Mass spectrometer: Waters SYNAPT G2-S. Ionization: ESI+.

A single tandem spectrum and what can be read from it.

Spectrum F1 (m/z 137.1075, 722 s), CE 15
120.083:21
121.077:100 "C7H9N2+ loss of CH4"
121.102:21
137.108:29 "C8H13N2+ precursor"
-> C8H13N2+; most likely C8H12N2 as [M+H]+. No structure assigned. The spectrum may be mixed.
Candidates for C8H12N2 [M+H]+, with the chance of each: 2-Isopropyl-5-methylpyrazine, Cc1cnc(C(C)C)cn1, p=0.30 | 5-Ethyl-2,3-dimethylpyrazine, CCc1cnc(C)c(C)n1, p=0.20 | 1,3,5-trimethylpyridin-2-imine, Cc1cc(C)c(=N)n(C)c1, p=0.10 | other, p=0.40
